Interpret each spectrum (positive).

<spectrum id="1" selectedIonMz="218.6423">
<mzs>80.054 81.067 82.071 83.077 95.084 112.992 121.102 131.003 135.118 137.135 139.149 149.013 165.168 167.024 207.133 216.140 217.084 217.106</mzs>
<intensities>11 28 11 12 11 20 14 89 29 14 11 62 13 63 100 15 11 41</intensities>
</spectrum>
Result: No formula scored well. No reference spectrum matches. RT = 9.8 min

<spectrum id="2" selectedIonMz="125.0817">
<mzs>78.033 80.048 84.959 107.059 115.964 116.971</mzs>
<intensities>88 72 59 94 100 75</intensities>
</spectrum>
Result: Best ion formula, uncertain: C5H9N4+. A better scan would help confirm this. RT = 10.0 min

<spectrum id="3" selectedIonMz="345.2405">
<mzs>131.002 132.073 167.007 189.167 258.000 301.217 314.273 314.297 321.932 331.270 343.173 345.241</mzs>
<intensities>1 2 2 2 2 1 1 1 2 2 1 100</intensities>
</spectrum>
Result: Best ion formula, uncertain: C22H33O3+. A better scan would help confirm this. RT = 9.6 min

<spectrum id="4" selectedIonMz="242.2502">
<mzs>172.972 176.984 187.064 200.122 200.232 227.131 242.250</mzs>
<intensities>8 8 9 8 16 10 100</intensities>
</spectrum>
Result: Best ion formula, uncertain: C15H32NO+. A better scan would help confirm this. RT = 10.1 min

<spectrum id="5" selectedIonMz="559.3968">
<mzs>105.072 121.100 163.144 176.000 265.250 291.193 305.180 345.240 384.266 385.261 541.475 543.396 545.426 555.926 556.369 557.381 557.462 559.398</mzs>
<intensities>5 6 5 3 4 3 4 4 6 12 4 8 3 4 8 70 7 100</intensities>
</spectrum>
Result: Candidate ion formulas, none certain: C29H55N2O8+ (75% of fragment height). Top candidate: [M+H]+ of C29H54N2O8. If C29H55N2O8+: fragments: 385.261 C21H37O6+, 345.240 C17H33N2O5+, 265.250 C18H33O+, 163.144 C7H19N2O2+, 121.100 C9H13+. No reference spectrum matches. RT = 9.9 min

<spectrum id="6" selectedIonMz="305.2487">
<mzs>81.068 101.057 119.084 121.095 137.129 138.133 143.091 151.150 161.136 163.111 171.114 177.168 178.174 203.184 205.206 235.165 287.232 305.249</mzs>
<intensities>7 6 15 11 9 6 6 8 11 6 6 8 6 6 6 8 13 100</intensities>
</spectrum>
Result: Best ion formula, uncertain: C20H33O2+. RT = 9.7 min

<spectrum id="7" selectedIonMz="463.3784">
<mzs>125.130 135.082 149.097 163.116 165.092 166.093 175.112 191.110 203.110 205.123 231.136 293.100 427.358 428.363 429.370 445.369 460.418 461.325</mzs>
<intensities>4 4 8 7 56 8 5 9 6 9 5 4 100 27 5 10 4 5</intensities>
<assignment>"" "C9H11O+" "C10H13O+" "" "C10H13O2+" "" "C12H15O+" "" "" "C13H17O2+" "C15H19O2+" "" "C29H47O2+ (loss of 2 H2O)" "" "" "C29H49O3+ (loss of H2O)" "" ""</assignment>
</spectrum>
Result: [M+H]+ of C29H50O4; a weak lead is Cc1c(C)c2c(c(C)c1O)CCC(C)(CCCC(C)CCCC(C)(O)CCCC(C)(C)O)O2 or something close to it. Confidence 0.51. RT = 10.0 min.
Candidates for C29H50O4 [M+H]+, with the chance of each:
37% Cc1c(C)c2c(c(C)c1O)CCC(C)(CCCC(C)CCCC(C)(O)CCCC(C)(C)O)O2
10% CC1=C(C)C(=O)C(CCC(C)(O)CCCC(C)CCCC(C)CCCC(C)(C)O)=C(C)C1=O
9% Cc1c(C)c2c(c(C)c1O)CCC(C)(CCCC(C)CC(O)CC(C)CCCC(C)(C)O)O2
4% Cc1c(C)c2c(c(C)c1O)CC(O)C(C)(CCCC(C)CCCC(C)CCCC(C)CO)O2 (in silico)
40% not listed

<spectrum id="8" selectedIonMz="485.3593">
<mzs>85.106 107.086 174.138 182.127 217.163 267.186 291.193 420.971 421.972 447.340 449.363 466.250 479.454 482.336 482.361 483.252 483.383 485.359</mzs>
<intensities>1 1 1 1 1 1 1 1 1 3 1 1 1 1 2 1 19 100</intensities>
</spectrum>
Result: Best ion formula, uncertain: C31H49O4+. A better scan would help confirm this. RT = 10.0 min

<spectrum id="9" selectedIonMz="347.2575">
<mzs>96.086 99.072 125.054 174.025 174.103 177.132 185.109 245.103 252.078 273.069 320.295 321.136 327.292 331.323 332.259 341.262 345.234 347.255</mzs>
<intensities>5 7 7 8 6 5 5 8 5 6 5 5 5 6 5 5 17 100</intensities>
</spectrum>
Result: Best ion formula, uncertain: C20H36NaO3+. A better scan would help confirm this. RT = 10.1 min

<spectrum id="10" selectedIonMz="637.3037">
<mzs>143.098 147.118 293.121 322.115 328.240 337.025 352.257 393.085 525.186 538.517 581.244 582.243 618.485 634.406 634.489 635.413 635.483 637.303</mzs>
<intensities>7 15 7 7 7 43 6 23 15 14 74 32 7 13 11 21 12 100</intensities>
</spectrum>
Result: Neutral losses: C4H8 to 581.244. No formula scored well. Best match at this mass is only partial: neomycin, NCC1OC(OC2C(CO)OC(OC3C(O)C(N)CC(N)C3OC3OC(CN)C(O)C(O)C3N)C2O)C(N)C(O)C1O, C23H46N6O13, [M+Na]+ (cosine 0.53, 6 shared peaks). RT = 10.2 min

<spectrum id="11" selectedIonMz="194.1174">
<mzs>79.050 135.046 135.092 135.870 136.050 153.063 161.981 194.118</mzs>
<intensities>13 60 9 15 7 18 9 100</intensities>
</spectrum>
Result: Best ion formula, uncertain: C11H16NO2+. RT = 10.0 min

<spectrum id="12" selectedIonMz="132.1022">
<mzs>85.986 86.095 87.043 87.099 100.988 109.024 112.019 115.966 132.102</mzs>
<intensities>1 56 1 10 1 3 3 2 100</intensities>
<assignment>"" "C5H12N+ (loss of CH2O2)" "" "" "" "" "" "" "C6H14NO2+ (precursor)"</assignment>
</spectrum>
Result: [M+H]+ of C6H13NO2; a weak lead is Leucine, CC(C)CC(N)C(=O)O or something close to it. A better scan would help confirm this. Confidence 0.60. RT = 9.9 min.
Candidates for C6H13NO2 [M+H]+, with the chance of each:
60% Leucine, CC(C)CC(N)C(=O)O
5% Isoleucine, CCC(C)C(N)C(=O)O
35% not listed

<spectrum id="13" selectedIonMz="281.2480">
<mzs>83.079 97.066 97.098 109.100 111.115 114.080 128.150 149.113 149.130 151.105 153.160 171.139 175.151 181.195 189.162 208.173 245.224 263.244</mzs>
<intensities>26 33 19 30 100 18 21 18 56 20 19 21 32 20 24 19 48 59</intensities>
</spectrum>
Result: Best ion formula, uncertain: C18H33O2+. Some main peaks are unassigned, so the spectrum may be mixed. RT = 9.7 min

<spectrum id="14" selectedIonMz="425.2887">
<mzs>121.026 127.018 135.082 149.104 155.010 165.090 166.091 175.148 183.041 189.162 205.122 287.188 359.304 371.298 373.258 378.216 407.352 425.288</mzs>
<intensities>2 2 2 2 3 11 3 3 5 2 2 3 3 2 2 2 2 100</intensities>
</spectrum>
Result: Best ion formula, uncertain: C24H41O6+. A better scan would help confirm this. RT = 10.1 min

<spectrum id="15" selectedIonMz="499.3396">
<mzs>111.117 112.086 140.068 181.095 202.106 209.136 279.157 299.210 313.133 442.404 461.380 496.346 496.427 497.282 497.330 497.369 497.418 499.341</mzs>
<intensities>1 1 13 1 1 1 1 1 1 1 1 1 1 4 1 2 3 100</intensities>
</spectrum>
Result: Best ion formula, uncertain: C24H52O8P+. A better scan would help confirm this. RT = 9.8 min

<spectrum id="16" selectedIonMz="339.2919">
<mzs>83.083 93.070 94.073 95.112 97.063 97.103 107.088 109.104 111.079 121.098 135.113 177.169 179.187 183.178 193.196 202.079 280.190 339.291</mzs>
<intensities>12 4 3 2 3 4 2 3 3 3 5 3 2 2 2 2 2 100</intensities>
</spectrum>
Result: Best ion formula, uncertain: C21H39O3+. A better scan would help confirm this. RT = 9.6 min

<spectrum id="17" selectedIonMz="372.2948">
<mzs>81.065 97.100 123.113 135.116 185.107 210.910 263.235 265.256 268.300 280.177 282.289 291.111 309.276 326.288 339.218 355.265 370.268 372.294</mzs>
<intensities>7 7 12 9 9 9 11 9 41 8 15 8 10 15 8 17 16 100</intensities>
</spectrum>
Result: Composition C21H42NO2S+; not identified further. A better scan would help confirm this. RT = 10.0 min

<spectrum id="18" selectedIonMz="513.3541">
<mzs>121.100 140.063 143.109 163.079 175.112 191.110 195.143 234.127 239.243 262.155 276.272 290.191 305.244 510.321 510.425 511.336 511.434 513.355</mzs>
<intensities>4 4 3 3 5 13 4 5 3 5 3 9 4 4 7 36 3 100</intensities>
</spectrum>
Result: Best ion formula, uncertain: C30H50NaO5+. A better scan would help confirm this. RT = 10.2 min

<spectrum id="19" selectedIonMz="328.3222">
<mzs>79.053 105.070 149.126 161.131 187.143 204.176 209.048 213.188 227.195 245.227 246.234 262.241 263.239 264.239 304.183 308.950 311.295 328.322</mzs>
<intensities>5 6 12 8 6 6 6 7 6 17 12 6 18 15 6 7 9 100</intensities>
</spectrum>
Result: Best ion formula, uncertain: C20H42NO2+. RT = 9.9 min

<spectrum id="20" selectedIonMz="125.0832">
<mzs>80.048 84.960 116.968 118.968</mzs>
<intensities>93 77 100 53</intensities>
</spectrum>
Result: Best ion formula, uncertain: C5H9N4+. A better scan would help confirm this. RT = 10.0 min

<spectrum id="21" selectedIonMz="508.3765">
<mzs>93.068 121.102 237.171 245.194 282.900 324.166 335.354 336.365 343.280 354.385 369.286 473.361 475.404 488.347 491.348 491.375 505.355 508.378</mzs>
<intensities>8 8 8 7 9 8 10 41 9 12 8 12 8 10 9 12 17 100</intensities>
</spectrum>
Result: Best ion formula, uncertain: C26H55NO6P+. A better scan would help confirm this. RT = 10.0 min

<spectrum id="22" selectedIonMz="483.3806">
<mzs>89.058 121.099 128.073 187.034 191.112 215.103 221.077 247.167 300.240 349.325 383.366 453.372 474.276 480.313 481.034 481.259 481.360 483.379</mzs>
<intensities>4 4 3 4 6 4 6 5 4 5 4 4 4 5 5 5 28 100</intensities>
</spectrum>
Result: Composition C30H52NaO3+; not identified further. A better scan would help confirm this. RT = 10.0 min

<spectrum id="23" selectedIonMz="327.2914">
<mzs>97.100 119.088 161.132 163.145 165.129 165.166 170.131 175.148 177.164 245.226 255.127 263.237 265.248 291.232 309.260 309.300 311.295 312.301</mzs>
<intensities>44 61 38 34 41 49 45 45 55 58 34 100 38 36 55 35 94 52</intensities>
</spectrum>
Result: Best ion formula, uncertain: C20H39O3+. RT = 9.9 min

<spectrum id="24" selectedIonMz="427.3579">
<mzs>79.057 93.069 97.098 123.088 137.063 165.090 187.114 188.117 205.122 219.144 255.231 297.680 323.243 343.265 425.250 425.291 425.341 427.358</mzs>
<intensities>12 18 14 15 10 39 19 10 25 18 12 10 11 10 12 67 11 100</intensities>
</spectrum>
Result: Best ion formula, uncertain: C29H47O2+. A better scan would help confirm this. RT = 10.1 min

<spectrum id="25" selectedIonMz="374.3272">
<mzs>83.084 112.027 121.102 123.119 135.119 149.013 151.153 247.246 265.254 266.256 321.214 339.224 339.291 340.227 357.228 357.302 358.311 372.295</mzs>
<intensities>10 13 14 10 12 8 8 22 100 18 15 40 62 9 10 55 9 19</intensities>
<assignment>"C6H11+" "" "C9H13+" "C9H15+" "" "" "" "" "C18H33O+ (loss of C3H11NO3)" "" "" "" "C21H39O3+ (loss of H2O + NH3)" "" "" "C21H41O4+ (loss of NH3)" "" ""</assignment>
</spectrum>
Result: Ion C21H44NO4+, likely [M+NH4]+ of C21H40O4; structure open. A better scan would help confirm this. Confidence 0.92. RT = 9.8 min

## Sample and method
Organism or sample type: Mus musculus
Instrument: maXis
Material: feces
Extract: ethanol-water (9:1)
Health: NASH, HCC, CD8KO
Antibiotics: none
Strain: C57Bl/6
Method: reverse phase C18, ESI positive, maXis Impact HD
Genotype: Cd8a knockout
Time: 11 months
Treatment: high-fat diet
Title: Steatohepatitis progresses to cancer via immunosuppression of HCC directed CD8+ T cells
